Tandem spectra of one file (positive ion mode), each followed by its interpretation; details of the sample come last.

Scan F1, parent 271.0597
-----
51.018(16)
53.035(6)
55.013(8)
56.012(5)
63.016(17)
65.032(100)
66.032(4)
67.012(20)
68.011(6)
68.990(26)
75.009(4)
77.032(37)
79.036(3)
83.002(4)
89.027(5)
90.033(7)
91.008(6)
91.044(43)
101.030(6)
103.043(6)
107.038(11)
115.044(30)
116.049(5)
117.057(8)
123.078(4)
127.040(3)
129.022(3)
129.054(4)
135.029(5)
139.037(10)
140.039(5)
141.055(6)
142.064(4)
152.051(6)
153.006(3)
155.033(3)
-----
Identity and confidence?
The ion is C15H11O5+. A better scan would help confirm this. Some main peaks are unassigned, so the spectrum may be mixed. RT = 1.2 min

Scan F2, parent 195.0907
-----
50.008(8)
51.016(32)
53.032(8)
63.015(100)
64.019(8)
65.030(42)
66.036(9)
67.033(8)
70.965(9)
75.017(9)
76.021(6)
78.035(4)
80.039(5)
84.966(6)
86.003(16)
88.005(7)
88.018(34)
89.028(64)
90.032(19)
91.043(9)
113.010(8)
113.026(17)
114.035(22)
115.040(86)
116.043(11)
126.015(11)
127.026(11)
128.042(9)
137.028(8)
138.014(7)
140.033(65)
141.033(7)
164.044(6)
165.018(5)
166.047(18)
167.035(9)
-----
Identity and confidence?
The ion is C13H11N2+. A better scan would help confirm this. Some main peaks are unassigned, so the spectrum may be mixed. RT = 1.1 min

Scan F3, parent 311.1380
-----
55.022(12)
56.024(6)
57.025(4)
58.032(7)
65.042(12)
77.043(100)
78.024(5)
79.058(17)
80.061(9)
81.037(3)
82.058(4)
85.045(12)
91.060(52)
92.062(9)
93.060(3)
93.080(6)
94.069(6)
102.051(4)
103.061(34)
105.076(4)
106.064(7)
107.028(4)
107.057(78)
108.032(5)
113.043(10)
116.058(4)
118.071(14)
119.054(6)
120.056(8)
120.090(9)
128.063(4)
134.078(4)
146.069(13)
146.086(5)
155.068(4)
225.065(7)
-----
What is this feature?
The ion is C18H19N2O3+. A better scan would help confirm this. Some main peaks are unassigned, so the spectrum may be mixed. RT = 1.2 min

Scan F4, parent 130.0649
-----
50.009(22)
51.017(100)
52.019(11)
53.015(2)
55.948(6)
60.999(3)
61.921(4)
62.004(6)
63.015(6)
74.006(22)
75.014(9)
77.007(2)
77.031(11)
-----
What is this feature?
Ion formula probably C9H8N+. Some main peaks are unassigned, so the spectrum may be mixed. RT = 1.2 min

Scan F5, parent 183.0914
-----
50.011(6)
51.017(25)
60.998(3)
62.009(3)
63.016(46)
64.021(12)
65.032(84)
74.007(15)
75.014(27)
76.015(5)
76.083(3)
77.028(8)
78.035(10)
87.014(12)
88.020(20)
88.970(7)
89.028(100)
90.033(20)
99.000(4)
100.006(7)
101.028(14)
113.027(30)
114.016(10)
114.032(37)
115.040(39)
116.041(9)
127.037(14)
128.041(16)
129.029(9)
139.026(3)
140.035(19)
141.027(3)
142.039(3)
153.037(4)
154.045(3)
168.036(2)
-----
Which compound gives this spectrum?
Ion formula probably C12H11N2+. A better scan would help confirm this. Some main peaks are unassigned, so the spectrum may be mixed. RT = 1.1 min

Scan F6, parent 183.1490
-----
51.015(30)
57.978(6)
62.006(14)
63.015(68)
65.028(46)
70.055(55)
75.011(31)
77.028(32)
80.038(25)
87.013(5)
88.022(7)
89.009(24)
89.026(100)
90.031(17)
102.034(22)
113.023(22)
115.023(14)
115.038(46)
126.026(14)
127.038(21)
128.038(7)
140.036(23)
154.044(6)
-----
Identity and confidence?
Ion formula probably C10H19N2O+. A better scan would help confirm this. Some main peaks are unassigned, so the spectrum may be mixed. RT = 1.2 min

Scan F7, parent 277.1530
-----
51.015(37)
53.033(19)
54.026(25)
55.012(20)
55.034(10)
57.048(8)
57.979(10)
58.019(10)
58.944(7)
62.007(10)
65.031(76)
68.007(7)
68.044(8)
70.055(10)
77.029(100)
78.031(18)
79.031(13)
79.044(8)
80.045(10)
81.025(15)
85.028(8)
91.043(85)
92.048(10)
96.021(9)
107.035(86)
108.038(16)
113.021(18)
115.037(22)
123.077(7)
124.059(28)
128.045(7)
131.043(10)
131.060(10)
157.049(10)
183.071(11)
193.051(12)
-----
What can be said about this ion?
The ion is C15H21N2O3+. A better scan would help confirm this. Some main peaks are unassigned, so the spectrum may be mixed. RT = 1.1 min

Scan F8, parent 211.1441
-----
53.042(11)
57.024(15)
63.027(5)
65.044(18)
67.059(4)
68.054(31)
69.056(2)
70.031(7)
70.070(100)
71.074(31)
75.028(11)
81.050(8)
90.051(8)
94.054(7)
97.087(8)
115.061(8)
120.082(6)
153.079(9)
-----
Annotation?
The ion is C11H19N2O2+. A better scan would help confirm this. Some main peaks are unassigned, so the spectrum may be mixed. RT = 1.2 min

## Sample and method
Organism: Antarctic bacteria
Acquired on: Agilent QTOF
Study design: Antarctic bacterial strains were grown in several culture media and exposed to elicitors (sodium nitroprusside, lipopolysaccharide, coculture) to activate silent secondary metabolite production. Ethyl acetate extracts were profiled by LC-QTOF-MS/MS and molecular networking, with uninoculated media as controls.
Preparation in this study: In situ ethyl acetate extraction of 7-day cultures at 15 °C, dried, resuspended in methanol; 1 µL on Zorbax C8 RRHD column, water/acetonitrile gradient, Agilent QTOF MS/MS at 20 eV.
Medium: IMA
Study: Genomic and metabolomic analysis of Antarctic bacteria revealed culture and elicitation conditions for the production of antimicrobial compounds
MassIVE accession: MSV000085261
